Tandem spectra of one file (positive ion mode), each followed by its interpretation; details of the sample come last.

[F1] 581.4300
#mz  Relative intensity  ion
255.231  999  C16H31O2+
256.235  200
89.060  142  C4H9O2+
133.086  77
ID: Tentatively CCCCCCCCCCCCCC(=O)OCCOCCOCCOCCOCCOCCOCCOCCO or a related isomer (C30H60O10, [M+H]+). Class: Fatty Acyls. Eluted at 5.6 min.
Candidates for C30H60O10 [M+H]+, with the chance of each: 67% CCCCCCCCCCCCCC(=O)OCCOCCOCCOCCOCCOCCOCCOCCO; 33% not listed

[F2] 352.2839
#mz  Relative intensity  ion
90.055  999  C3H8NO2+
95.086  178  C7H11+
81.070  162  C6H9+
109.101  108  C8H13+
121.101  73  C9H13+
116.071  64  C5H10NO2+
93.070  57  C7H9+
123.117  55  C9H15+
107.086  54  C8H11+
352.285  51  C21H38NO3+ precursor
135.117  50  C10H15+
149.132  46  C11H17+
263.236  43  C18H31O+ (loss of C3H7NO2)
245.226  43  C18H29+
ID: Tentatively the lipid FA 18:2 amide of alanine (C21H37NO3, [M+H]+). Eluted at 5.5 min.

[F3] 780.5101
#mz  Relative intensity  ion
103.039  999  C4H7O3+
89.060  597  C4H9O2+
87.045  502  C4H7O2+
133.086  417
291.231  231  C19H31O2+
247.205  203  C17H27O+
85.102  180  C6H13+
131.070  155  C6H11O3+
121.065  145  C8H9O+
177.112  124  C8H17O4+
147.065  111  C6H11O4+
147.080  97  C10H11O+
780.509  93  C39H74NO14+ precursor
175.097  93  C8H15O4+
165.091  80  C10H13O2+
149.096  65  C10H13O+
235.115  53
292.234  51
91.055  50  C7H7+
135.080  50  C9H11O+
117.091  49  C6H13O2+
281.226  49  C21H29+
282.229  45
93.070  45  C7H9+
191.091  45  C8H15O5+
81.070  44  C6H9+
447.347  41
104.043  41
ID: Tentatively CCCCCCCCCc1ccc(OCCOCCOCCOCCOCCOCCOCCOCCOCCOCCOCCOCC(=O)O)cc1 or a related isomer (C39H70O14, [M+NH4]+). Class: Phenol ethers. Eluted at 5.3 min.
Candidates for C39H70O14 [M+NH4]+, with the chance of each: 43% CCCCCCCCCc1ccc(OCCOCCOCCOCCOCCOCCOCCOCCOCCOCCOCCOCC(=O)O)cc1; 6% CCC(C)CCC(CC)c1ccc(OCCOCCOCCOCCOCCOCCOCCOCCOCCOCCOCCOCC(=O)O)cc1; 51% not listed

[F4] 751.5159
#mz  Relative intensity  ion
751.517  999  C37H76NaO13+ precursor
89.060  107  C4H9O2+
133.086  66
87.045  33  C4H7O2+
177.112  25  C8H17O4+
85.102  18  C6H13+
693.378  15
672.522  13
117.091  13  C6H13O2+
95.086  13  C7H11+
81.070  12  C6H9+
655.498  11  C34H71O11+ (loss of C3H5NaO2)
93.070  10  C7H9+
91.055  9  C7H7+
121.101  9  C9H13+
119.086  9  C9H11+
131.085  9  C10H11+
633.357  9
109.101  8  C8H13+
107.086  8  C8H11+
79.055  7  C6H7+
573.334  7
145.101  7  C11H13+
105.070  7  C8H9+
147.117  7  C11H15+
83.086  6  C6H11+
135.117  6  C10H15+
447.347  6
193.049  6  C10H9O4+
131.070  6  C6H11O3+
121.065  5  C8H9O+
285.279  5  C18H37O2+
97.102  5  C7H13+
125.000  5
221.138  5  C10H21O5+
513.321  5
ID: Ion C37H76NaO13+, likely [M+Na]+ of C37H76O13; structure open. Another ion of the same compound would help confirm this. Eluted at 5.6 min.

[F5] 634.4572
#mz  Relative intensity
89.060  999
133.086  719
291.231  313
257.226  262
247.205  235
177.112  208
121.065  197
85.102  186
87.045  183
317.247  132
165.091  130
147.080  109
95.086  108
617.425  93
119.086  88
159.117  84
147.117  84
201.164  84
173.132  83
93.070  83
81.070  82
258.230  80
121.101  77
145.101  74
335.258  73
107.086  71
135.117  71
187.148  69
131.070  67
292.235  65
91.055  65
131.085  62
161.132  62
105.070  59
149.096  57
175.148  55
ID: By mass alone: 173.132 C13H17+, 161.132 C12H17+, 159.117 C12H15+, 147.117 C11H15+, 145.101 C11H13+, 135.117 C10H15+, 131.085 C10H11+, 121.101 C9H13+, 119.086 C9H11+, 107.086 C8H11+, 105.070 C8H9+, 95.086 C7H11+, 93.070 C7H9+, 91.055 C7H7+, 89.060 C4H9O2+, 87.045 C4H7O2+, 85.102 C6H13+, 81.070 C6H9+. Possible markers: 89.060 (polyethylene glycol unit). Eluted at 5.4 min.

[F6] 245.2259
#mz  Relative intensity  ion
245.226  999  C18H29+ precursor
124.087  421
133.101  314
147.117  263  C11H15+ (loss of C7H14)
119.086  259  C9H11+
121.101  254  C9H13+
95.086  241  C7H11+
161.132  223  C12H17+ (loss of C6H12)
135.117  213  C10H15+
81.070  200  C6H9+
163.148  178  C12H19+ (loss of C6H10)
105.070  174  C8H9+
175.148  171  C13H19+ (loss of C5H10)
107.086  170  C8H11+
93.070  167  C7H9+
149.132  167  C11H17+ (loss of C7H12)
109.101  154  C8H13+
91.055  142  C7H7+
189.164  97  C14H21+ (loss of C4H8)
123.117  92  C9H15+
79.055  82  C6H7+
83.086  68  C6H11+
177.164  57  C13H21+ (loss of C5H8)
137.132  56  C10H17+
97.102  53  C7H13+
203.182  45
125.096  44
134.105  42
229.195  35  C17H25+ (loss of CH4)
148.120  35
162.136  33
189.113  33
198.222  30
151.148  29  C11H19+ (loss of C7H10)
120.090  28
176.152  25
ID: Ion formula C18H29+; adduct and structure open. Possibly formed in the source. Eluted at 5.5 min.

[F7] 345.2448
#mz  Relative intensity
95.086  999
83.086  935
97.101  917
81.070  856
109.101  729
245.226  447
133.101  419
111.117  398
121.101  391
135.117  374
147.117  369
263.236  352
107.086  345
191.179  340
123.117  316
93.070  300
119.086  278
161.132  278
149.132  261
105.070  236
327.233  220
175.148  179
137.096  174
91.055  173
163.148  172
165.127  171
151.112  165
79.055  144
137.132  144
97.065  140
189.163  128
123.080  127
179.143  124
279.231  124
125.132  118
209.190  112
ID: Ranked ion formulas (unconfirmed): C19H37O3S+, score 0.69. If C19H37O3S+: main product ions: 279.231 C18H31O2+, 263.236 C18H31O+, 245.226 C18H29+, 209.190 C14H25O+, 191.179 C14H23+, 189.163 C14H21+, 179.143 C12H19O+, 175.148 C13H19+, 165.127 C11H17O+, 163.148 C12H19+, 161.132 C12H17+, 151.112 C10H15O+, 149.132 C11H17+, 147.117 C11H15+, 137.132 C10H17+, 137.096 C9H13O+, 135.117 C10H15+, 125.132 C9H17+, 123.117 C9H15+, 123.080 C8H11O+, 121.101 C9H13+, 119.086 C9H11+, 111.117 C8H15+, 109.101 C8H13+, 107.086 C8H11+, 105.070 C8H9+, 97.101 C7H13+, 97.065 C6H9O+, 95.086 C7H11+, 93.070 C7H9+, 91.055 C7H7+, 83.086 C6H11+, 81.070 C6H9+, 79.055 C6H7+. Eluted at 5.1 min.

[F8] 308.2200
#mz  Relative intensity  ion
192.138  999  C12H18NO+
268.227  531
98.985  509
290.211  503  C18H28NO2+ (loss of H2O)
164.107  235  C10H14NO+
178.122  209  C11H16NO+
308.222  188  C18H30NO3+ precursor
95.086  178  C7H11+
81.070  169  C6H9+
250.216  159  C16H28NO+ (loss of C2H2O2)
193.142  155
233.190  155  C16H25O+ (loss of C2H5NO2)
99.081  153  C6H11O+
109.101  146  C8H13+
207.099  141
107.086  126  C8H11+
193.122  115  C12H17O2+
93.070  111  C7H9+
125.096  94  C8H13O+
121.101  85  C9H13+
291.193  83
291.217  78
97.102  78  C7H13+
79.055  77  C6H7+
292.226  74
149.095  67
135.117  66  C10H15+
80.050  64  C5H6N+
83.086  61  C6H11+
133.101  58
282.242  57
113.096  55  C7H13O+
85.102  53  C6H13+
119.086  52  C9H11+
251.200  51  C16H27O2+ (loss of C2H3NO)
135.080  50  C9H11O+
ID: Ion C18H30NO3+, likely [M+H]+ of C18H29NO3; structure open. This scan alone may not settle the call. Eluted at 5.1 min.
Candidates for C18H29NO3 [M+H]+, with the chance of each: 11% CCCCCc1ccc(C(=O)CCCCCCCC(=O)O)[nH]1 (in silico); 89% not listed

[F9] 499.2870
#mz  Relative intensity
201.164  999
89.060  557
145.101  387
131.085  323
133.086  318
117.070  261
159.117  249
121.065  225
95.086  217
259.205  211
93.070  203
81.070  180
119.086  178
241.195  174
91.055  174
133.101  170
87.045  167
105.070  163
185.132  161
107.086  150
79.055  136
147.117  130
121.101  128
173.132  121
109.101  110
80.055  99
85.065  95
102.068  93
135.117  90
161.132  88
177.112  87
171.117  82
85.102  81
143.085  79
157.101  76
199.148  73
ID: By mass alone: 173.132 C13H17+, 171.117 C13H15+, 161.132 C12H17+, 159.117 C12H15+, 157.101 C12H13+, 147.117 C11H15+, 145.101 C11H13+, 143.085 C11H11+, 135.117 C10H15+, 131.085 C10H11+, 121.101 C9H13+, 119.086 C9H11+, 117.070 C9H9+, 109.101 C8H13+, 107.086 C8H11+, 105.070 C8H9+, 95.086 C7H11+, 93.070 C7H9+, 91.055 C7H7+, 89.060 C4H9O2+, 87.045 C4H7O2+, 85.102 C6H13+, 85.065 C5H9O+, 81.070 C6H9+, 79.055 C6H7+. Possible markers: 91.055 (benzyl or tropylium), 89.060 (polyethylene glycol unit). Ranked ion formulas (unconfirmed): C26H43O9+, score 0.24. Eluted at 5.1 min.

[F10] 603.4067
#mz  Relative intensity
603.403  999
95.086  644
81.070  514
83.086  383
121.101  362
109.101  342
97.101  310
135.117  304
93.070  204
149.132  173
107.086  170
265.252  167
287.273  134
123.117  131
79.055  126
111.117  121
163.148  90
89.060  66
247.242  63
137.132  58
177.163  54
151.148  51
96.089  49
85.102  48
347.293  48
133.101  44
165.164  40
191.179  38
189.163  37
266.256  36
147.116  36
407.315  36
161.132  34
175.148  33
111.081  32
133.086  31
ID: By mass alone: 165.164 C12H21+, 163.148 C12H19+, 161.132 C12H17+, 151.148 C11H19+, 149.132 C11H17+, 147.116 C11H15+, 137.132 C10H17+, 135.117 C10H15+, 123.117 C9H15+, 121.101 C9H13+, 111.117 C8H15+, 109.101 C8H13+, 107.086 C8H11+, 97.101 C7H13+, 95.086 C7H11+, 93.070 C7H9+, 89.060 C4H9O2+, 85.102 C6H13+, 83.086 C6H11+, 81.070 C6H9+, 79.055 C6H7+. Ranked ion formulas (unconfirmed): C32H59O10+, score 0.22; C39H55O5+, score 0.11. Eluted at 5.6 min.

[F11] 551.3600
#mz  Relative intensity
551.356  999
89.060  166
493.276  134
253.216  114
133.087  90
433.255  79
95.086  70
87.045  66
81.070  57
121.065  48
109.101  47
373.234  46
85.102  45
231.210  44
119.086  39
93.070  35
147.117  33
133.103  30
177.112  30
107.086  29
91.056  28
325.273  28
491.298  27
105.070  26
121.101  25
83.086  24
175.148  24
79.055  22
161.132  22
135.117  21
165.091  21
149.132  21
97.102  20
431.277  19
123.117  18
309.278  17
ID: By mass alone: 161.132 C12H17+, 149.132 C11H17+, 147.117 C11H15+, 135.117 C10H15+, 123.117 C9H15+, 121.101 C9H13+, 119.086 C9H11+, 109.101 C8H13+, 107.086 C8H11+, 105.070 C8H9+, 97.102 C7H13+, 95.086 C7H11+, 93.070 C7H9+, 89.060 C4H9O2+, 87.045 C4H7O2+, 85.102 C6H13+, 83.086 C6H11+, 81.070 C6H9+, 79.055 C6H7+. Possible markers: 89.060 (polyethylene glycol unit). Eluted at 5.4 min.

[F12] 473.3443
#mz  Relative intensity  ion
473.345  999  C24H50NaO7+ precursor
89.060  121
133.086  57
177.112  18
80.055  17
85.102  15  C6H13+
102.068  13
87.045  13  C4H7O2+
124.081  9
95.086  9  C7H11+
81.070  8  C6H9+
117.091  7  C6H13O2+
188.103  6
109.102  6  C8H13+
83.086  5  C6H11+
ID: Tentatively Hexaethylene glycol monododecyl ether, CCCCCCCCCCCCOCCOCCOCCOCCOCCOCCO or a related isomer (C24H50O7, [M+Na]+). Class: Organooxygen compounds. Eluted at 5.5 min.
Candidates for C24H50O7 [M+Na]+, with the chance of each: 50% Hexaethylene glycol monododecyl ether, CCCCCCCCCCCCOCCOCCOCCOCCOCCOCCO; 50% not listed

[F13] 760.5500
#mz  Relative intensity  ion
89.060  999
103.039  864  C4H7O3+
133.086  521
98.985  336  H4O4P+
87.045  302  C4H7O2+
85.102  253  C6H13+
177.112  194
117.091  161  C6H13O2+
81.070  111  C6H9+
95.086  110  C7H11+
147.065  102  C6H11O4+
131.070  91  C6H11O3+
760.543  90  C41H79NO9P+ precursor
255.232  82  C16H31O2+
97.102  81  C7H13+
121.101  75  C9H13+
383.293  75
109.101  69  C8H13+
93.070  69  C7H9+
103.076  65  C5H11O2+
145.101  64  C11H13+
131.086  63  C10H11+
311.294  60  C20H39O2+
107.086  59  C8H11+
119.086  58  C9H11+
135.117  56  C10H15+
271.263  55  C17H35O2+
83.086  55  C6H11+
235.117  53  C10H19O6+
105.070  53  C8H9+
447.345  52  C28H47O4+
147.117  49  C11H15+
159.117  48  C12H15+
79.055  46  C6H7+
111.117  45  C8H15+
175.096  45  C8H15O4+
ID: Tentative composition C41H79NO9P+. Eluted at 5.6 min.

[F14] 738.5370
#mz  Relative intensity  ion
307.263  999  C20H35O2+
89.060  376  C4H9O2+
133.086  246
308.266  232
95.086  180  C7H11+
81.070  179  C6H9+
109.101  91  C8H13+
177.112  76  C8H17O4+
87.044  52  C4H7O2+
283.262  46  C18H35O2+
83.086  40  C6H11+
ID: Tentatively CCCCCC=CCC=CCCCCCCCC(=O)OCCOCCOCCOCCOCCOCCOCCOCCOCCOCCO or a related isomer (C38H72O12, [M+NH4]+). Eluted at 5.6 min.
Candidates for C38H72O12 [M+NH4]+, with the chance of each: 66% CCCCCC=CCC=CCCCCCCCC(=O)OCCOCCOCCOCCOCCOCCOCCOCCOCCOCCO; 34% not listed

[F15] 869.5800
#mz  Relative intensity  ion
869.580  999  C42H86NaO16+ precursor
89.060  107  C4H9O2+
98.984  79
133.086  66
87.045  52  C4H7O2+
177.112  20  C8H17O4+
85.102  18  C6H13+
81.070  15  C6H9+
91.055  15  C7H7+
121.065  14  C8H9O+
95.086  13  C7H11+
131.070  13  C6H11O3+
93.070  13  C7H9+
107.086  12  C8H11+
105.070  11  C8H9+
119.086  11  C9H11+
270.315  11
325.273  10
130.050  10
79.055  10  C6H7+
133.101  9
148.060  9
147.080  9  C10H11O+
131.085  9  C10H11+
145.101  9  C11H13+
121.101  9  C9H13+
103.039  8  C4H7O3+
261.221  8
147.116  7  C11H15+
175.097  7  C8H15O4+
117.070  7  C9H9+
134.089  7
90.063  7
247.205  7  C17H27O+
159.116  7  C12H15+
109.101  7  C8H13+
ID: Ion C42H86NaO16+, likely [M+Na]+ of C42H86O16; structure open. Class: Organooxygen compounds. Another ion of the same compound would help confirm this. Eluted at 5.4 min.

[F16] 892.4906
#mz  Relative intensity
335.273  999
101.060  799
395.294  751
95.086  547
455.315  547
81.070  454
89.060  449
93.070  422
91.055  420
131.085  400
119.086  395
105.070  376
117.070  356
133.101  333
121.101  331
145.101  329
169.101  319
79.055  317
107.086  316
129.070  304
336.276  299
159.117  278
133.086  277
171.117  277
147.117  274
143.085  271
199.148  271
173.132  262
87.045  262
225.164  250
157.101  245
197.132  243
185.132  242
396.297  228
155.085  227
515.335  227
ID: By mass alone: 173.132 C13H17+, 171.117 C13H15+, 169.101 C13H13+, 159.117 C12H15+, 157.101 C12H13+, 155.085 C12H11+, 147.117 C11H15+, 145.101 C11H13+, 143.085 C11H11+, 131.085 C10H11+, 129.070 C10H9+, 121.101 C9H13+, 119.086 C9H11+, 117.070 C9H9+, 107.086 C8H11+, 105.070 C8H9+, 101.060 C5H9O2+, 95.086 C7H11+, 93.070 C7H9+, 91.055 C7H7+, 89.060 C4H9O2+, 87.045 C4H7O2+, 81.070 C6H9+, 79.055 C6H7+. Possible markers: 91.055 (benzyl or tropylium), 89.060 (polyethylene glycol unit). Eluted at 5.4 min.

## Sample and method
Source: Homo sapiens
Mass spectrometer: Q Exactive
Preparation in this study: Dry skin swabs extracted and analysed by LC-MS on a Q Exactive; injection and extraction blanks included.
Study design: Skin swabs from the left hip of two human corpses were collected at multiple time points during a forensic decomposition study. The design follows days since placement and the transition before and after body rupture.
Sample metadata: time: 16 days since placement; material: skin swab, left hip (dry swab); clinical group: post rupture
Dataset: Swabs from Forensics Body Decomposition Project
Keywords: Corpse, Swab, Decomposition
